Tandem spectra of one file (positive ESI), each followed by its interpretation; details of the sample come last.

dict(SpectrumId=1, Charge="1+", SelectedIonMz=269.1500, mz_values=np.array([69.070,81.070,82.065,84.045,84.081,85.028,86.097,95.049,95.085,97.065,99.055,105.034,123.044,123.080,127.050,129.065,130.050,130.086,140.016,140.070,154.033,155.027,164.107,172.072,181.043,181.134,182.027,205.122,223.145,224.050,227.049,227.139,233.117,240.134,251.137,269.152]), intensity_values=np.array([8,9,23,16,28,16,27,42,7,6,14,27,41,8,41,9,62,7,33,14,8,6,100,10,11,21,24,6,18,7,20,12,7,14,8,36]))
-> C13H21N2O4+; most likely C13H20N2O4 as [M+H]+. No structure assigned. (p = 0.74). RT 1.4 min.
Peak assignments: m/z 269.152 C13H21N2O4+ precursor; m/z 227.139 C11H19N2O3+ loss of C2H2O; m/z 223.145 C12H19N2O2+ loss of CH2O2; m/z 181.134 C10H17N2O+ loss of C3H4O3; m/z 164.107 C10H14NO+; m/z 140.070 C7H10NO2+; m/z 130.086 C6H12NO2+; m/z 130.050 C5H8NO3+; m/z 129.065 C5H9N2O2+; m/z 127.050 C5H7N2O2+; m/z 123.080 C8H11O+; m/z 123.044 C7H7O2+; m/z 105.034 C7H5O+; m/z 99.055 C4H7N2O+; m/z 97.065 C6H9O+; m/z 95.085 C7H11+; m/z 95.049 C6H7O+; m/z 86.097 C5H12N+; m/z 85.028 C4H5O2+; m/z 84.081 C5H10N+; m/z 84.045 C4H6NO+; m/z 82.065 C5H8N+; m/z 81.070 C6H9+; m/z 69.070 C5H9+

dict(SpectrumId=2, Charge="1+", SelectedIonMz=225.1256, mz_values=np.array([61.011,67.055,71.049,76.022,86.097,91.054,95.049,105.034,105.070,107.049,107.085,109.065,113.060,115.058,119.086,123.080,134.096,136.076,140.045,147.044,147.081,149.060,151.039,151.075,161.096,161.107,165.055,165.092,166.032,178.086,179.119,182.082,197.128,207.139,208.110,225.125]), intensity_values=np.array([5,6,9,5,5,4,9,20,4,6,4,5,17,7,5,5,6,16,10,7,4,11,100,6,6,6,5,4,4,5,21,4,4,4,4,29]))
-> Small ions: 119.086 C9H11+, 95.049 C6H7O+, 71.049 C4H7O+, 67.055 C5H7+. RT 1.4 min.

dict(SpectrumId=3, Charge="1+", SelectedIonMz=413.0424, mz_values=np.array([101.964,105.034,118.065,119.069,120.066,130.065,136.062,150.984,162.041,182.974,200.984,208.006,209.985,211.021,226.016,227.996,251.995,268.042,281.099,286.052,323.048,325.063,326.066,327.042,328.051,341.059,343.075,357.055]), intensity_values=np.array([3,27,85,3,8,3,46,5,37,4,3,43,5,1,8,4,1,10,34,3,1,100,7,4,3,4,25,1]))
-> Small ions: 120.066 C4H10NO3+, 118.065 C8H8N+. RT 1.4 min.

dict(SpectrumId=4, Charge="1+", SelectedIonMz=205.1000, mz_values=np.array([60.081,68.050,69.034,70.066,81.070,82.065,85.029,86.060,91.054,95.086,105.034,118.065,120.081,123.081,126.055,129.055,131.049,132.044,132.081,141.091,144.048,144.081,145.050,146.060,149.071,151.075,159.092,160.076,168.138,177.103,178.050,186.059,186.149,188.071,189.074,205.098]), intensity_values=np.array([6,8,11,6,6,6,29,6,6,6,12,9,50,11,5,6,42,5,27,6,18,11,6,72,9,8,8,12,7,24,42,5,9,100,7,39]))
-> C11H13N2O2+; most likely C11H12N2O2 as [M+H]+. No structure assigned. (p = 0.85). RT 1.4 min.
Peak assignments: m/z 205.098 C11H13N2O2+ precursor; m/z 188.071 C11H10NO2+ loss of NH3; m/z 177.103 C10H13N2O+ loss of CO; m/z 160.076 C10H10NO+ loss of CH3NO; m/z 159.092 C10H11N2+ loss of CH2O2; m/z 151.075 C9H11O2+ loss of C2H2N2; m/z 149.071 C8H9N2O+ loss of C3H4O; m/z 146.060 C9H8NO+ loss of C2H5NO; m/z 144.081 C10H10N+ loss of CH3NO2; m/z 132.081 C9H10N+ loss of C2H3NO2; m/z 132.044 C8H6NO+ loss of C3H7NO; m/z 131.049 C9H7O+ loss of C2H6N2O; m/z 126.055 C6H8NO2+ loss of C5H5N; m/z 123.081 C8H11O+ loss of C3H2N2O; m/z 120.081 C8H10N+ loss of C3H3NO2; m/z 118.065 C8H8N+ loss of C3H5NO2; m/z 105.034 C7H5O+; m/z 95.086 C7H11+; m/z 91.054 C7H7+; m/z 86.060 C4H8NO+; m/z 85.029 C4H5O2+; m/z 82.065 C5H8N+; m/z 81.070 C6H9+; m/z 70.066 C4H8N+; m/z 69.034 C4H5O+; m/z 68.050 C4H6N+

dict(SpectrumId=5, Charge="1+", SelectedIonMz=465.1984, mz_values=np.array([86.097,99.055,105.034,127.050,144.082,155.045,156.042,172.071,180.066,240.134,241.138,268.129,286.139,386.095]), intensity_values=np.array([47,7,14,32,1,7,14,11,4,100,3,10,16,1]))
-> Candidate ion formulas, none certain: C21H29N4O8+, score 0.24. Small ions: 172.071 C6H10N3O3+, 155.045 C6H7N2O3+, 127.050 C5H7N2O2+, 99.055 C4H7N2O+, 86.097 C5H12N+. Possible markers: 86.097 (leucine or isoleucine immonium). RT 1.4 min.

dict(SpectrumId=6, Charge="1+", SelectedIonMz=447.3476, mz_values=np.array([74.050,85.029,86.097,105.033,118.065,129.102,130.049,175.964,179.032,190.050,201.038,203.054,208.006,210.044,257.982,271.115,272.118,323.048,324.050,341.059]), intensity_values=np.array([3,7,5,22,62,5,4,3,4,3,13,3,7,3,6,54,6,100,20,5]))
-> Small ions: 118.065 C8H8N+, 86.097 C5H12N+, 85.029 C4H5O2+. RT 1.4 min.

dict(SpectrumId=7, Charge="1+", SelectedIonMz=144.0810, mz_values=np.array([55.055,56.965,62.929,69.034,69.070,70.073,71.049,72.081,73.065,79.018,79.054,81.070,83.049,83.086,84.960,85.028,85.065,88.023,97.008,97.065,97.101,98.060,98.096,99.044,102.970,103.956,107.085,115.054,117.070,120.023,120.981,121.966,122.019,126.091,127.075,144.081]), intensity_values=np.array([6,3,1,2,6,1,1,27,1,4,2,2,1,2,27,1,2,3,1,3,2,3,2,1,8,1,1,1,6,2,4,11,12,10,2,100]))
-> Tentative composition C10H10N+. RT 1.5 min.

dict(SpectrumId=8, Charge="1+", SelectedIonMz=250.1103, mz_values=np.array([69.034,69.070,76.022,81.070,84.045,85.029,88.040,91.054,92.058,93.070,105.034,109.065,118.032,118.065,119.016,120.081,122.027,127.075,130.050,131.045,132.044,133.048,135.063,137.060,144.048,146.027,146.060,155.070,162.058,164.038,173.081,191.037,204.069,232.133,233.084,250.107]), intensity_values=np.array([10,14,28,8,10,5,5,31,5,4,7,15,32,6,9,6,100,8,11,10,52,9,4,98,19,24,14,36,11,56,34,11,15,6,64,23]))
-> C10H20NO4S+; most likely C10H19NO4S as [M+H]+. No structure assigned. This scan alone may not settle the call. (p = 0.90). RT 1.5 min.
Peak assignments: m/z 233.084 C10H17O4S+ loss of NH3; m/z 204.069 C8H14NO3S+ loss of C2H6O; m/z 191.037 C7H11O4S+ loss of C3H9N; m/z 173.081 C8H13O4+ loss of C2H7NS; m/z 164.038 C5H10NO3S+ loss of C5H10O; m/z 162.058 C6H12NO2S+ loss of C4H8O2; m/z 155.070 C8H11O3+ loss of C2H9NOS; m/z 146.060 C9H8NO+; m/z 146.027 C5H8NO2S+; m/z 144.048 C6H10NOS+; m/z 137.060 C8H9O2+; m/z 132.044 C8H6NO+; m/z 130.050 C5H8NO3+; m/z 127.075 C7H11O2+; m/z 122.027 C3H8NO2S+; m/z 120.081 C8H10N+; m/z 119.016 C4H7O2S+; m/z 118.065 C8H8N+; m/z 118.032 C4H8NOS+; m/z 109.065 C7H9O+; m/z 105.034 C7H5O+; m/z 93.070 C7H9+; m/z 91.054 C7H7+; m/z 88.040 C3H6NO2+; m/z 85.029 C4H5O2+; m/z 84.045 C4H6NO+; m/z 81.070 C6H9+; m/z 76.022 C2H6NS+; m/z 69.070 C5H9+; m/z 69.034 C4H5O+
Chance of each structure for C10H19NO4S [M+H]+: N-acetylfelinine*, CC(=O)NC(CSC(C)(C)CCO)C(=O)O, p=23%; other, p=77%

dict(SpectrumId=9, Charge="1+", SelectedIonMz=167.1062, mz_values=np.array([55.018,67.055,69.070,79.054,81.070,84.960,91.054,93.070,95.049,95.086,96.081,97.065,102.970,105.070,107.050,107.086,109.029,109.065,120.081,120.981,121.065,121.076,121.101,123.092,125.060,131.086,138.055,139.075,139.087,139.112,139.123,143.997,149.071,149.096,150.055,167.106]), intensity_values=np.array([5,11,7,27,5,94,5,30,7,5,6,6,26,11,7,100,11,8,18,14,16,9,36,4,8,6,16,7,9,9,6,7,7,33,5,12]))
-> Neutral losses: H2O to 149.096, CH2O2 to 121.101, C2H6O to 121.065, C2H4O2 to 107.086. Small ions: 149.096 C10H13O+, 139.087 C7H11N2O+, 121.101 C9H13+, 121.076 C7H9N2+, 121.065 C8H9O+, 120.081 C8H10N+, 109.065 C7H9O+, 109.029 C6H5O2+, 107.086 C8H11+, 107.050 C7H7O+, 105.070 C8H9+, 97.065 C6H9O+, 96.081 C6H10N+, 95.049 C6H7O+, 93.070 C7H9+, 81.070 C6H9+, 79.054 C6H7+, 69.070 C5H9+, 67.055 C5H7+, 55.018 C3H3O+. Possible markers: 120.081 (phenylalanine immonium). RT 1.5 min.

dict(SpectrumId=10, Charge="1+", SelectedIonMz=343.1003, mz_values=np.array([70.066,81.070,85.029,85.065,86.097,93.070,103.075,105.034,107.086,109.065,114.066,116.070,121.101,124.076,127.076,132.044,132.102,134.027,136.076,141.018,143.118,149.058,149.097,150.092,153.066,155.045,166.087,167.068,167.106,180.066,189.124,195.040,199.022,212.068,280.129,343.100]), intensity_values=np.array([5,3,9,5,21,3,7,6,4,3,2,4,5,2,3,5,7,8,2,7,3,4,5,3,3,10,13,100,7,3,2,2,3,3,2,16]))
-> Neutral losses: C6H8O6 to 167.068. Small ions: 155.045 C6H7N2O3+, 149.097 C10H13O+, 132.102 C6H14NO2+, 121.101 C9H13+, 86.097 C5H12N+, 85.029 C4H5O2+. Possible markers: 86.097 (leucine or isoleucine immonium). RT 1.5 min.

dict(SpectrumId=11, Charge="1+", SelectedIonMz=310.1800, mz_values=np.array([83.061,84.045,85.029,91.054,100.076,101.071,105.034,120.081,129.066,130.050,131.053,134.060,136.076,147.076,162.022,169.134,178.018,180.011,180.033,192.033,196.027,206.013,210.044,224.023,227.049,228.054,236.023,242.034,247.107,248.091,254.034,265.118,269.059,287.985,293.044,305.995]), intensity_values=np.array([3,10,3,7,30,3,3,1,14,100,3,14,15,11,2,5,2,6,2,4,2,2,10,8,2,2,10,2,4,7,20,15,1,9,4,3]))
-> Small ions: 147.076 C5H11N2O3+, 136.076 C8H10NO+, 100.076 C5H10NO+, 91.054 C7H7+, 84.045 C4H6NO+. RT 1.5 min.

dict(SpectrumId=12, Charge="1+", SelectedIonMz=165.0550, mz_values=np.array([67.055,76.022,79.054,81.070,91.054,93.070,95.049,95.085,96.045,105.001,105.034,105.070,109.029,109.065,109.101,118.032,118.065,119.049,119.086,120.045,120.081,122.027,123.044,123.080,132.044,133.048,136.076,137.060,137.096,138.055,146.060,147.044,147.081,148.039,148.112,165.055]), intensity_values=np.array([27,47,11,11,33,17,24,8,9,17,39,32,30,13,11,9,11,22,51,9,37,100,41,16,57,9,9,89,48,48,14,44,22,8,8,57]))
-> Neutral losses: H2O to 147.044, CO to 137.060, C2H2O to 123.044, C2H4O2 to 105.034. Small ions: 123.044 C7H7O2+, 109.065 C7H9O+, 109.029 C6H5O2+, 105.070 C8H9+, 96.045 C5H6NO+, 95.049 C6H7O+, 93.070 C7H9+, 91.054 C7H7+, 79.054 C6H7+, 67.055 C5H7+. Possible markers: 91.054 (benzyl or tropylium). RT 1.5 min.

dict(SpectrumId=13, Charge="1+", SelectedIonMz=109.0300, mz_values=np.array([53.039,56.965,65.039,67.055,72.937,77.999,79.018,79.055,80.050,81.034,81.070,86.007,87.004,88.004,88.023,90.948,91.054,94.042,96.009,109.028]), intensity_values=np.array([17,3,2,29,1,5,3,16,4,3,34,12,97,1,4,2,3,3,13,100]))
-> Small ions: 53.039 C4H5+. RT 1.5 min.

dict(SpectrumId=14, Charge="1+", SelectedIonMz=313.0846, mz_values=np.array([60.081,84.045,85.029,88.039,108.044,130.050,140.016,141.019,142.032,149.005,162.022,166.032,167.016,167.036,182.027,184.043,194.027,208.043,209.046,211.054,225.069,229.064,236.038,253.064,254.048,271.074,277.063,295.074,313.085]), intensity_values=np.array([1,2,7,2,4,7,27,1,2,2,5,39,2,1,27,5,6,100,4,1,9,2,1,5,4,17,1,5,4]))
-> Likely Acetaminophen mercapturate, CC(=O)Nc1ccc(O)c(SCC(NC(C)=O)C(=O)O)c1 (C13H16N2O5S, [M+H]+). Likely class: Carboxylic acids and derivatives. (p = 0.75). RT 1.5 min.
Peak assignments: m/z 313.085 C13H17N2O5S+ precursor; m/z 295.074 C13H15N2O4S+ loss of H2O; m/z 271.074 C11H15N2O4S+ loss of C2H2O; m/z 253.064 C11H13N2O3S+ loss of C2H4O2; m/z 225.069 C10H13N2O2S+ loss of C3H4O3; m/z 208.043 C10H10NO2S+; m/z 194.027 C9H8NO2S+; m/z 184.043 C8H10NO2S+ (piece *Sc1cc(NC(C)=O)ccc1O); m/z 182.027 C8H8NO2S+ (piece *Sc1cc(NC(C)=O)ccc1O); m/z 166.032 C8H8NOS+; m/z 162.022 C5H8NO3S+ (piece *SCC(NC(C)=O)C(=O)O); m/z 140.016 C6H6NOS+; m/z 130.050 C5H8NO3+ (piece *CC(NC(C)=O)C(=O)O); m/z 85.029 C4H5O2+
Chance of each structure for C13H16N2O5S [M+H]+: Acetaminophen mercapturate, CC(=O)Nc1ccc(O)c(SCC(NC(C)=O)C(=O)O)c1, p=75%; other, p=25%

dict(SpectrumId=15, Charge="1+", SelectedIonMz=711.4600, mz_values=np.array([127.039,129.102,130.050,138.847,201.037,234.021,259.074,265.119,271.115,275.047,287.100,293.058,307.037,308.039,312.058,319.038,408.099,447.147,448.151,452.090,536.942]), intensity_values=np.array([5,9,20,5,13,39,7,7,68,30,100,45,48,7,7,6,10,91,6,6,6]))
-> Small ions: 130.050 C5H8NO3+, 127.039 C6H7O3+. RT 1.5 min.

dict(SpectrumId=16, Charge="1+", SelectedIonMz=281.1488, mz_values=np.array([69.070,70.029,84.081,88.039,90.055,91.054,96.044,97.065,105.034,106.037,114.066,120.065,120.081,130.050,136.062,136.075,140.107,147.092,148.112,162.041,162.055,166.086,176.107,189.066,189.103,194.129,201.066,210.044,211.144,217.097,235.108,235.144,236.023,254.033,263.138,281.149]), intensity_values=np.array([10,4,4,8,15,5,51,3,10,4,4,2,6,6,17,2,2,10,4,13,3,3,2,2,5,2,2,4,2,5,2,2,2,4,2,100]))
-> C14H21N2O4+; most likely C14H20N2O4 as [M+H]+. No structure assigned. This scan alone may not settle the call. (p = 0.71). RT 1.6 min.
Peak assignments: m/z 281.149 C14H21N2O4+ precursor; m/z 235.144 C13H19N2O2+ loss of CH2O2; m/z 235.108 C12H15N2O3+ loss of C2H6O; m/z 217.097 C12H13N2O2+ loss of C2H8O2; m/z 189.103 C11H13N2O+ loss of C3H8O3; m/z 166.086 C9H12NO2+; m/z 162.055 C9H8NO2+; m/z 148.112 C10H14N+; m/z 147.092 C9H11N2+; m/z 136.075 C8H10NO+; m/z 130.050 C5H8NO3+; m/z 120.081 C8H10N+; m/z 120.065 C4H10NO3+; m/z 105.034 C7H5O+; m/z 97.065 C6H9O+; m/z 96.044 C5H6NO+; m/z 91.054 C7H7+; m/z 90.055 C3H8NO2+; m/z 88.039 C3H6NO2+; m/z 84.081 C5H10N+; m/z 70.029 C3H4NO+; m/z 69.070 C5H9+

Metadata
Species: Homo sapiens
Acquired on: Q Exactive
Study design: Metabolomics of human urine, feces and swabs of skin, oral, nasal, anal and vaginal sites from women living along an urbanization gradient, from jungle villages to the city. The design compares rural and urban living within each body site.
Method: C18 positive ESI, Q Exactive
Material: urine
Extract: methanol
Clinical group: healthy
Dataset: Amerindians UrbanizationGradient
